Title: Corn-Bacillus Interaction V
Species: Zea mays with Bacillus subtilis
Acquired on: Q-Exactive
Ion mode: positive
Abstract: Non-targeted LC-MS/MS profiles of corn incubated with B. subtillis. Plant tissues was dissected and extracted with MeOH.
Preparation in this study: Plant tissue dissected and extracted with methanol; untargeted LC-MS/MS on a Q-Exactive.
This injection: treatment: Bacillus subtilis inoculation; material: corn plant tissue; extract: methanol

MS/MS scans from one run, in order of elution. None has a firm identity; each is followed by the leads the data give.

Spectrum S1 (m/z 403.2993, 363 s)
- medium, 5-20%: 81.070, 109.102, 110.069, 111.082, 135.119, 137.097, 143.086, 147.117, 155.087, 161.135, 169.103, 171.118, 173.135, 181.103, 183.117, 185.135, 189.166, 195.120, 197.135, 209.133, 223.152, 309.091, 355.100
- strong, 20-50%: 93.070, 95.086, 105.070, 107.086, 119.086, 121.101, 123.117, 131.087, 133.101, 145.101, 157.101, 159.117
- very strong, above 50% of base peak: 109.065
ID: Candidate ion formulas, none certain: C29H39O+, score 0.57. If C29H39O+: assigned ions: 209.133 C16H17+, 183.117 C14H15+, 171.118 C13H15+, 159.117 C12H15+, 157.101 C12H13+, 147.117 C11H15+, 145.101 C11H13+, 143.086 C11H11+, 133.101 C10H13+, 123.117 C9H15+, 121.101 C9H13+, 119.086 C9H11+, 111.082 C7H11O+, 109.065 C7H9O+, 107.086 C8H11+, 105.070 C8H9+, 95.086 C7H11+, 93.070 C7H9+, 81.070 C6H9+.

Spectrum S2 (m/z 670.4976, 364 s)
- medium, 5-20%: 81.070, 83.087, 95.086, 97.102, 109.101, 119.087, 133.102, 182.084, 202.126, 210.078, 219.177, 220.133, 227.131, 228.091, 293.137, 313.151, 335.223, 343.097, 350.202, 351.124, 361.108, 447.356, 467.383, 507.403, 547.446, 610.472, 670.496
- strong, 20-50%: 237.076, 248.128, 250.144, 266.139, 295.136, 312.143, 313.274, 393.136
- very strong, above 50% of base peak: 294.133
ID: Low-mass fragments fit 133.102 C10H13+, 119.087 C9H11+, 109.101 C8H13+, 97.102 C7H13+, 95.086 C7H11+, 83.087 C6H11+, 81.070 C6H9+.

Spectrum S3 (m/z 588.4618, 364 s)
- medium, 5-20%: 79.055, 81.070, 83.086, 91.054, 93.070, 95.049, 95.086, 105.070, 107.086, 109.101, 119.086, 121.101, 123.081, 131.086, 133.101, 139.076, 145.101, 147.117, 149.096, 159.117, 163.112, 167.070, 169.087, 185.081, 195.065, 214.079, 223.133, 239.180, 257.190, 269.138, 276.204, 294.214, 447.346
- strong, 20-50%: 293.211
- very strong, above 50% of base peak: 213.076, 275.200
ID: Low-mass fragments fit 159.117 C12H15+, 147.117 C11H15+, 145.101 C11H13+, 133.101 C10H13+, 131.086 C10H11+, 121.101 C9H13+, 119.086 C9H11+, 109.101 C8H13+, 107.086 C8H11+, 105.070 C8H9+, 95.086 C7H11+, 93.070 C7H9+, 91.054 C7H7+, 83.086 C6H11+, 81.070 C6H9+, 79.055 C6H7+.

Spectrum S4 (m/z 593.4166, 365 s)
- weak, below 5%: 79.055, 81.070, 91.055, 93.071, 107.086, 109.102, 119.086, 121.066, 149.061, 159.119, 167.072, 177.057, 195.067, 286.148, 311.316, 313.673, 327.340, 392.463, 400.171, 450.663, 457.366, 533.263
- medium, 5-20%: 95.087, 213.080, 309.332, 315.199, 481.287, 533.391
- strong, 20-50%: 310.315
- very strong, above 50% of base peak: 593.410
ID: Low-mass fragments fit 119.086 C9H11+, 109.102 C8H13+, 107.086 C8H11+, 95.087 C7H11+, 93.071 C7H9+, 91.055 C7H7+, 81.070 C6H9+, 79.055 C6H7+.

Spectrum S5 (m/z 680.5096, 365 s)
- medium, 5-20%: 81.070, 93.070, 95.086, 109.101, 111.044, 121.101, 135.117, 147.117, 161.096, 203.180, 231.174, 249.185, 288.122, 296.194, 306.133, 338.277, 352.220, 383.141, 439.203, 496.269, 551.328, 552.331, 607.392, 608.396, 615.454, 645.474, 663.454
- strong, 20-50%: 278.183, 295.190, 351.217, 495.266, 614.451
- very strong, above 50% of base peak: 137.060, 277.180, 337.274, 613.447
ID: Likely formula C39H66O8 ([M+NH4]+, ion C39H70NO8+).
Peak assignments: 645.474 C39H65O7+ (loss of H2O + NH3) | 613.447 C38H61O6+ (loss of CH9NO2) | 351.217 C20H31O5+ | 337.274 C21H37O3+ | 306.133 C16H20NO5+ | 295.190 C17H27O4+ | 288.122 C16H18NO4+ | 277.180 C17H25O3+ | 249.185 C16H25O2+ | 231.174 C16H23O+ | 203.180 C15H23+ | 161.096 C11H13O+ | 147.117 C11H15+ | 137.060 C8H9O2+ | 135.117 C10H15+ | 121.101 C9H13+ | 111.044 C6H7O2+ | 109.101 C8H13+ | 95.086 C7H11+ | 93.070 C7H9+ | 81.070 C6H9+

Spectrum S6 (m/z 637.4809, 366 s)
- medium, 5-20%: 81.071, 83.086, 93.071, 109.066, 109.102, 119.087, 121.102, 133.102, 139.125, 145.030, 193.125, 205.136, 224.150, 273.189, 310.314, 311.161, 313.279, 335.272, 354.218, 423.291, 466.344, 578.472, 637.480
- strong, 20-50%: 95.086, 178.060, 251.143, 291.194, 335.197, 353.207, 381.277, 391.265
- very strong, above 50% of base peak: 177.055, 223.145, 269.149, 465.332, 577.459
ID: Neutral losses: C2H4O2 to 577.459. Low-mass fragments fit 133.102 C10H13+, 121.102 C9H13+, 119.087 C9H11+, 109.102 C8H13+, 109.066 C7H9O+, 95.086 C7H11+, 93.071 C7H9+, 83.086 C6H11+, 81.071 C6H9+.

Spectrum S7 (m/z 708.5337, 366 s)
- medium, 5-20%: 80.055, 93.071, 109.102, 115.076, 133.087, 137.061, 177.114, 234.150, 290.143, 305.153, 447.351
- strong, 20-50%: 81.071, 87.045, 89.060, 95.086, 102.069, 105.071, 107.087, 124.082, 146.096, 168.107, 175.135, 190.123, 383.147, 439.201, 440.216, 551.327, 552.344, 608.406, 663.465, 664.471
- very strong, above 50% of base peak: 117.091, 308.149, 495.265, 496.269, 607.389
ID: Low-mass fragments fit 146.096 C10H12N+, 137.061 C8H9O2+, 115.076 C6H11O2+, 109.102 C8H13+, 95.086 C7H11+, 93.071 C7H9+, 89.060 C4H9O2+, 87.045 C4H7O2+, 81.071 C6H9+.

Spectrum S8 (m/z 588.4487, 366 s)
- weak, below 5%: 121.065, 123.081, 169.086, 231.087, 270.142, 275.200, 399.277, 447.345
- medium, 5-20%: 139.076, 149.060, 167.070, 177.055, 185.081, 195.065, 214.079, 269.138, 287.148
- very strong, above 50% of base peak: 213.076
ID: Likely formula C32H58O8 ([M+NH4]+, ion C32H62NO8+). This scan alone may not settle the call.
Peak assignments: 287.148 C14H23O6+ | 269.138 C14H21O5+ | 213.076 C10H13O5+ | 195.065 C10H11O4+ | 185.081 C9H13O4+ | 177.055 C10H9O3+ | 167.070 C9H11O3+ | 149.060 C9H9O2+ | 139.076 C8H11O2+
Possible structures for C32H58O8 [M+NH4]+ (probability): tris(2-ethylhexyl) 2-acetyloxypropane-1,2,3-tricarboxylate, CCCCC(CC)COC(=O)CC(CC(=O)OCC(CC)CCCC)(OC(C)=O)C(=O)OCC(CC)CCCC (0.20) | not listed (0.80)
